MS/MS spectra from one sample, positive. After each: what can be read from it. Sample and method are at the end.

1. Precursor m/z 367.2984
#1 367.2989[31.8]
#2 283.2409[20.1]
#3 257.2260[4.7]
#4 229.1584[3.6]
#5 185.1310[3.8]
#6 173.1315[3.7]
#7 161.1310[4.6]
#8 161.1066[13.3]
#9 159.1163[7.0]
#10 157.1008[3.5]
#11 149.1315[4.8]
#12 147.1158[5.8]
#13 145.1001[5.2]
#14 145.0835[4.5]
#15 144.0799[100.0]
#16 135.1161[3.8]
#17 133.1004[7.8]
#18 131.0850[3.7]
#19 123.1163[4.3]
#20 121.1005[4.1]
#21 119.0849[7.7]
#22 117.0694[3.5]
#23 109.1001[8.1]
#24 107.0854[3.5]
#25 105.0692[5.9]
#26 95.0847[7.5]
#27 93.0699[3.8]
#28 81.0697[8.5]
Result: Best ion formula, uncertain: C26H39O+. This spectrum alone may not be enough to confirm it. Much of the strong signal is not assigned to this ion. tR 13.5 min.

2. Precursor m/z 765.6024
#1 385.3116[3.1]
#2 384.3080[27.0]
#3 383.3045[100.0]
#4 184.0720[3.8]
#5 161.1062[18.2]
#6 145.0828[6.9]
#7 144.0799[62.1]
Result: C50H77N4O2+; most likely C25H38N2O as [2M+H]+. No structure assigned. Another ion of the same compound would help confirm this. tR 13.6 min.

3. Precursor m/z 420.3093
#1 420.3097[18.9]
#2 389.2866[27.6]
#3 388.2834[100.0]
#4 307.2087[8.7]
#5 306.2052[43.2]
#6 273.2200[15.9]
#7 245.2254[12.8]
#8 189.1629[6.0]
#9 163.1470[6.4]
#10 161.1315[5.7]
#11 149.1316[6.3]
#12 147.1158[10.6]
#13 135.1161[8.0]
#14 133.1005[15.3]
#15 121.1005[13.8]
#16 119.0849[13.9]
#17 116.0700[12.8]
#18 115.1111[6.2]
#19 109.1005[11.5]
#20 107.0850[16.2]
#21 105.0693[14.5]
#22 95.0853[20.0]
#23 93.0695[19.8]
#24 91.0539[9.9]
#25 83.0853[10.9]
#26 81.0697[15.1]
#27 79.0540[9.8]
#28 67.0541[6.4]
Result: C25H42NO4+; most likely C25H41NO4 as [M+H]+. No structure assigned. tR 13.1 min.

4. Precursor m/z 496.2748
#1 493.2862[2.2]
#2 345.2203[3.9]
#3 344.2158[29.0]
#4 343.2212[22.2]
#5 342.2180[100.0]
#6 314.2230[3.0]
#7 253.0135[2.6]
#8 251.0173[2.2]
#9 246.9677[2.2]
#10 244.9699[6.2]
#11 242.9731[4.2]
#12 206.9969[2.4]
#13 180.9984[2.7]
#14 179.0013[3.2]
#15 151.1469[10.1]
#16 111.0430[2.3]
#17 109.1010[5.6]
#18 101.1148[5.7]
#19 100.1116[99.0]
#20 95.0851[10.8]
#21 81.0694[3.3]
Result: Low-mass fragments fit 109.1010 C8H13+, 100.1116 C6H14N+, 95.0851 C7H11+. tR 13.2 min.

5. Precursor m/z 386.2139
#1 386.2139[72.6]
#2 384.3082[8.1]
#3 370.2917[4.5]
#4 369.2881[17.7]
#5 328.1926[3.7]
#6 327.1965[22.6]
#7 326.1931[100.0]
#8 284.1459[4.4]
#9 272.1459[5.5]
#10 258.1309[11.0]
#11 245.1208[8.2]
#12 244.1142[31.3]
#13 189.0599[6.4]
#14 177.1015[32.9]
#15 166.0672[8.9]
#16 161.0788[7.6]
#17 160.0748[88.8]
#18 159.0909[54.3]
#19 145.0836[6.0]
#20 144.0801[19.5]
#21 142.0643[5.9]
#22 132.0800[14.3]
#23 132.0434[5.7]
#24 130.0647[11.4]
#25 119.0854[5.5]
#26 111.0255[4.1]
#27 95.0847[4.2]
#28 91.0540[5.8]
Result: Mass differences fit C2H4O2 to 326.1931. Low-mass fragments fit 159.0909 C10H11N2+, 144.0801 C10H10N+, 142.0643 C10H8N+, 132.0800 C9H10N+, 130.0647 C9H8N+, 119.0854 C9H11+, 91.0540 C7H7+. Often a marker: 159.0909 (tryptophan immonium); isomers are possible. tR 13.7 min.

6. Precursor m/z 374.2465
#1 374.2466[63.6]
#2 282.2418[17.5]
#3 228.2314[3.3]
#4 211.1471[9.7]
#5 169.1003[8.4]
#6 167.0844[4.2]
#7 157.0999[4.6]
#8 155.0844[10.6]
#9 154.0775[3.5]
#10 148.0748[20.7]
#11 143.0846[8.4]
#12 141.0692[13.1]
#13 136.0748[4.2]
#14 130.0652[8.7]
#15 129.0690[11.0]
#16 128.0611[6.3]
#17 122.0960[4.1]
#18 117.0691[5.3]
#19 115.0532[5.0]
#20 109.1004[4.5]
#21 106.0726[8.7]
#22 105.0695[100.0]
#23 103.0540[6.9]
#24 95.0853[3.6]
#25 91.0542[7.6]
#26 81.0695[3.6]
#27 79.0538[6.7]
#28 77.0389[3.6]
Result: Fragment formulas: 148.0748 C9H10NO+, 141.0692 C11H9+, 105.0695 C8H9+. C26H32NO+; most likely C26H31NO as [M+H]+. No structure assigned. tR 13.3 min.

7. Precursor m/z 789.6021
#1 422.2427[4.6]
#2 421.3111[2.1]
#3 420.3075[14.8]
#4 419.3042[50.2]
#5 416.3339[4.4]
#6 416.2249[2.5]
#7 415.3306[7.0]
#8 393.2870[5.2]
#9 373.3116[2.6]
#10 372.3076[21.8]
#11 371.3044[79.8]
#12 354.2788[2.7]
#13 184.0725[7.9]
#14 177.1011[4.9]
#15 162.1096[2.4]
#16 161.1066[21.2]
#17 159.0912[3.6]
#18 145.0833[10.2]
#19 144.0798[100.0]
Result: Low-mass fragments fit 161.1066 C10H13N2+, 144.0798 C10H10N+. tR 13.7 min.

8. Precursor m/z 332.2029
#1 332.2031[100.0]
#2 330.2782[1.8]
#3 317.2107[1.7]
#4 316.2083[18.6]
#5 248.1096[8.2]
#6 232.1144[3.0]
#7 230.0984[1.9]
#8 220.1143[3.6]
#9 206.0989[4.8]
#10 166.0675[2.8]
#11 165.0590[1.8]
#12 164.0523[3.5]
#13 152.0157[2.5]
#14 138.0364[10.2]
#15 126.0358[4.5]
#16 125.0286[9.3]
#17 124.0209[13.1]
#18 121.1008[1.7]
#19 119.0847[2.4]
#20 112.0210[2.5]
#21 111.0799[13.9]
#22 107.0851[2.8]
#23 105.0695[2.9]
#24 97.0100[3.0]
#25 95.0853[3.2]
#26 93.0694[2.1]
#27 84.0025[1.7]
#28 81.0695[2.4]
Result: Main product ions: 248.1096 C14H18NOS+, 220.1143 C13H18NS+, 206.0989 C12H16NS+, 138.0364 C7H8NS+, 124.0209 C6H6NS+, 111.0799 C7H11O+. Best ion formula, uncertain: C20H30NOS+. tR 13.4 min.

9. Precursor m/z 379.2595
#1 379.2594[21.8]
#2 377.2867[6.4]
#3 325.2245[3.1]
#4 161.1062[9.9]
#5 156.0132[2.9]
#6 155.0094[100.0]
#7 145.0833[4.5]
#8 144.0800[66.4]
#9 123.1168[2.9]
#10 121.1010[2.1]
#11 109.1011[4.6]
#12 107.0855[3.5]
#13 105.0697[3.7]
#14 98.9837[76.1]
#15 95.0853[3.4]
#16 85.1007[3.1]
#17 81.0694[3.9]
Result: Best ion formula, uncertain: C19H40O5P+. tR 13.0 min.

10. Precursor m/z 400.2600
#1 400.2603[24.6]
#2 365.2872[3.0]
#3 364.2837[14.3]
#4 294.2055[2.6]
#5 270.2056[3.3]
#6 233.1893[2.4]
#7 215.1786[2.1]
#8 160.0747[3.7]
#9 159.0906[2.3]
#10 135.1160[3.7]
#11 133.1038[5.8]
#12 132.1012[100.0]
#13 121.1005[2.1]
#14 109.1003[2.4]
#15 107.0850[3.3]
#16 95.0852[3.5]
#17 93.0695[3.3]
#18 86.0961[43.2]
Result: Mass differences fit HCl to 364.2837. Low-mass fragments fit 86.0961 C5H12N+. Often a marker: 86.0961 (leucine or isoleucine immonium); isomers are possible. tR 13.5 min.

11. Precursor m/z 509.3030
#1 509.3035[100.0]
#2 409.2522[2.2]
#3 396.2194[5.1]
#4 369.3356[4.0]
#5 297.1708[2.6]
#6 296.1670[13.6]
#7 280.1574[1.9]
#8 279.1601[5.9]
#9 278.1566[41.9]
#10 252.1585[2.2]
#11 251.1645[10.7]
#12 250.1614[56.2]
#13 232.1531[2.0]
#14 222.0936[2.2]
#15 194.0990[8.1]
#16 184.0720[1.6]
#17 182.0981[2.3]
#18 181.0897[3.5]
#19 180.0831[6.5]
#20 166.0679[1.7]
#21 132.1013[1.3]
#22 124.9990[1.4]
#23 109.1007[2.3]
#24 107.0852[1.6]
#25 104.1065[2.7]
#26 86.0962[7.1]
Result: Candidate ion formulas, none certain: C27H45N2O5S+ 0.35. Low-mass fragments fit 86.0962 C5H12N+. tR 13.3 min.

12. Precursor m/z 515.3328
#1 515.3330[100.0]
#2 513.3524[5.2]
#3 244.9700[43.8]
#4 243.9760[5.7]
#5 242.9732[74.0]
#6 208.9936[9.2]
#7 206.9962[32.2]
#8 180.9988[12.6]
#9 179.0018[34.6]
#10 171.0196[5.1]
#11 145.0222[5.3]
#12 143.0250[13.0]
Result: Best ion formula, uncertain: C31H47O6+. A better scan would help confirm this. Much of the strong signal is not assigned to this ion. tR 13.2 min.

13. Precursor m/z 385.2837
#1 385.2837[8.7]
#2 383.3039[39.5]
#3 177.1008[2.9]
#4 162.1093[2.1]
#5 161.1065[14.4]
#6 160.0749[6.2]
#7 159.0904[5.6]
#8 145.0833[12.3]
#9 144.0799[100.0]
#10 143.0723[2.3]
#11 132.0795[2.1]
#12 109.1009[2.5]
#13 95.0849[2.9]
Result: Assigned ions: 161.1065 C10H13N2+, 160.0749 C10H10NO+, 159.0904 C10H11N2+, 144.0799 C10H10N+. C24H37N2O2+; most likely C24H36N2O2 as [M+H]+. No structure assigned. tR 13.5 min.

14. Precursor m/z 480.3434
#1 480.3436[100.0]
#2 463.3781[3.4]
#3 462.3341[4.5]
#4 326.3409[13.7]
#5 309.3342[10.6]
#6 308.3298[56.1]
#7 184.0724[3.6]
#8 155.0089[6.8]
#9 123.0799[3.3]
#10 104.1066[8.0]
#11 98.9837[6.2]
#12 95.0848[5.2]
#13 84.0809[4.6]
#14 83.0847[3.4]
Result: Likely the lipid LPE O-19:1 (C24H50NO6P, [M+H]+). tR 13.3 min.

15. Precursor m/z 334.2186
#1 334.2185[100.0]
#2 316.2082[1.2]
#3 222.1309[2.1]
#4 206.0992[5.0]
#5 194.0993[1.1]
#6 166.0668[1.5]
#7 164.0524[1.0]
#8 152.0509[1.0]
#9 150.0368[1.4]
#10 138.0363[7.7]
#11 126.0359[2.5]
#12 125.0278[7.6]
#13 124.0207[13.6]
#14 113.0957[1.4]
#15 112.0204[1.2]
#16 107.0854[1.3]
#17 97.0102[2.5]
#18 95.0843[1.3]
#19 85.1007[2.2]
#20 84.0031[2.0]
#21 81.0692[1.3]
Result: Best ion formula, uncertain: C20H32NOS+. tR 13.9 min.

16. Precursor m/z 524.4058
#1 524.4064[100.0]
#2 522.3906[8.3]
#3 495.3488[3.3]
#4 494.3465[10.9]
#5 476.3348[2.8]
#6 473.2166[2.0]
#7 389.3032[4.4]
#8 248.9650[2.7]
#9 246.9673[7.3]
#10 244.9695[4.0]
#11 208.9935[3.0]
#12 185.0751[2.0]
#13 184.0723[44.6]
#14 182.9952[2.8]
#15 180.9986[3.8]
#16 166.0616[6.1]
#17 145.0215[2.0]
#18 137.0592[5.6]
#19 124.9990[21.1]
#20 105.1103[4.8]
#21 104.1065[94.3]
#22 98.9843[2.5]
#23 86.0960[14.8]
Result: Peaks explained: 184.0723 C5H15NO4P+, 124.9990 C2H6O4P+, 104.1065 C5H14NO+, 86.0960 C5H12N+. C27H59NO6P+; most likely C27H58NO6P as [M+H]+. No structure assigned. tR 13.1 min.

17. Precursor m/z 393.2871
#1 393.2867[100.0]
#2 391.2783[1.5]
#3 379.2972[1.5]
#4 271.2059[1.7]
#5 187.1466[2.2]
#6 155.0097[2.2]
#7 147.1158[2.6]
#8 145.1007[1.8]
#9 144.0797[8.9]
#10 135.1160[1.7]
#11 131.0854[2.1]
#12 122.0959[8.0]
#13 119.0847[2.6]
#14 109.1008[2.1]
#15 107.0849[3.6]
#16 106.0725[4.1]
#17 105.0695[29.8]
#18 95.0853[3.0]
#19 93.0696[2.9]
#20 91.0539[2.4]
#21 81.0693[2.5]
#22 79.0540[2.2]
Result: Likely tryptamine-C14:0, CCCCCCCCCCCCCC(=O)NCCc1c[nH]c2ccccc12 or a close isomer (C24H38N2O, [M+Na]+). Another ion of the same compound would help confirm this. tR 13.7 min.

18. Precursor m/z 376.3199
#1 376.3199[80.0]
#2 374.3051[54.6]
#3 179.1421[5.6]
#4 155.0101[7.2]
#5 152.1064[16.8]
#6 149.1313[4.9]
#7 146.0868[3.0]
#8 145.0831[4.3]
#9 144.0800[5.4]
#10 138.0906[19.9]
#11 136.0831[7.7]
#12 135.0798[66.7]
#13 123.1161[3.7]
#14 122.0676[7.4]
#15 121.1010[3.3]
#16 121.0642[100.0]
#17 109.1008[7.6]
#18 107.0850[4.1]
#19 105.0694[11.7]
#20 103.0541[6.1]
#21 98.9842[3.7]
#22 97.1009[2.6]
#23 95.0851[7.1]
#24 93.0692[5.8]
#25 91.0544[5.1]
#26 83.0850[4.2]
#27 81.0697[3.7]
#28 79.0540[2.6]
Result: [M+H]+ of C24H41NO2; a weak lead is N-[2-(4-hydroxyphenyl)ethyl]hexadecanamide, CCCCCCCCCCCCCCCC(=O)NCCc1ccc(O)cc1 or something close to it. tR 13.8 min.
Structure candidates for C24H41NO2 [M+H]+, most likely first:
  18% N-[2-(4-hydroxyphenyl)ethyl]hexadecanamide, CCCCCCCCCCCCCCCC(=O)NCCc1ccc(O)cc1
  82% something else

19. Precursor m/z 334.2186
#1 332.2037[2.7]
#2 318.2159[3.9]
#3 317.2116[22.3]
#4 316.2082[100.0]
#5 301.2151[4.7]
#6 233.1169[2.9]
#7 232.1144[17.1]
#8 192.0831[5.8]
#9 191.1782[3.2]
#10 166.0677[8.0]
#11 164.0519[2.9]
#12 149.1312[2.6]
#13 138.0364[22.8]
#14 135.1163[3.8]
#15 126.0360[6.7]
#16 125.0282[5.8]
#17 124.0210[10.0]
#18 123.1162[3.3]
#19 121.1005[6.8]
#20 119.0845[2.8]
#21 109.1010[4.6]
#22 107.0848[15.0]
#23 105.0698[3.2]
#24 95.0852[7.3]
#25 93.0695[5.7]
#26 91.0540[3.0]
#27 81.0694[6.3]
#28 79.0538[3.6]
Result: Best ion formula, uncertain: C20H32NOS+. tR 13.0 min.

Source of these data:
Organism or sample type: Callyspongia (sponge)
Study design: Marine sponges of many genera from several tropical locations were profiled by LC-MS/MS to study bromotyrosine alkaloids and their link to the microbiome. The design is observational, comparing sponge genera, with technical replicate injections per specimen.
Extract: dichloromethane-methanol (1:1)
Material: frozen sponge tissue
Method: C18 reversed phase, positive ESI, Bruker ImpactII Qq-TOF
Setting: Solomon Islands
Study: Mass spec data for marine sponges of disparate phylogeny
